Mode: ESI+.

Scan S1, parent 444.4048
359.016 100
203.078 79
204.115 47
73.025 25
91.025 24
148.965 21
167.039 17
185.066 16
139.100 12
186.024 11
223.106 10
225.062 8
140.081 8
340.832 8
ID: Composition C26H54NO4+; not identified further. A better scan would help confirm this. Much of the strong signal is not assigned to this ion. Observed at 56.9 min.

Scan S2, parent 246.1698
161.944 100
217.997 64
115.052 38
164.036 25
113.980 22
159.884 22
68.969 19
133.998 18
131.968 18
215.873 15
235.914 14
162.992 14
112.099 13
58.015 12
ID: Tentative composition C12H24NO4+. A better scan would help confirm this. Much of the strong signal is not assigned to this ion. Observed at 56.9 min.

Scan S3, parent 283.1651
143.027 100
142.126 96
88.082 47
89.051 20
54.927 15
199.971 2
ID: Tentative composition C14H23N2O4+. A better scan would help confirm this. Much of the strong signal is not assigned to this ion. Observed at 56.9 min.

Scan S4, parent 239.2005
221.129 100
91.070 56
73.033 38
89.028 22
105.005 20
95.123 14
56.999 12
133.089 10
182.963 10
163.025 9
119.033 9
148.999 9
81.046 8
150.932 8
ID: Tentative composition C15H27O2+. Much of the strong signal is not assigned to this ion. Observed at 56.9 min.

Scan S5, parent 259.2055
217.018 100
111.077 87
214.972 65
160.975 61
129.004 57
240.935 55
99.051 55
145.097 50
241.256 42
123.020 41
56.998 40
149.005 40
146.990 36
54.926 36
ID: No confident match or formula. Observed at 56.9 min.

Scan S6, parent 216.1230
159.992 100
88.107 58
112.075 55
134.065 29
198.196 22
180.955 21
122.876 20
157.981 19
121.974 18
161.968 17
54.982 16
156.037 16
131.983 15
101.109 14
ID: Tentative composition C10H18NO4+. Much of the strong signal is not assigned to this ion. Observed at 56.9 min.

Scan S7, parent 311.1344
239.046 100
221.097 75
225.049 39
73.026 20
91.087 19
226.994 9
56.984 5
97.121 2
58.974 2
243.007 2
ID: Likely siloxane background ion. A better scan would help confirm this. Observed at 56.9 min.

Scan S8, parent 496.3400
184.051 100
104.061 74 C8H8+•
478.512 13
478.125 11
313.207 6
332.016 2
ID: Tentative composition C24H51NO7P+. A better scan would help confirm this. Observed at 56.9 min.

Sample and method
Organism or sample type: Homo sapiens
Mass spectrometer: Orbitrap Eclipse
Material: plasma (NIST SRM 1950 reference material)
Method: MS/MS in quadrupole linear ion trap
Study: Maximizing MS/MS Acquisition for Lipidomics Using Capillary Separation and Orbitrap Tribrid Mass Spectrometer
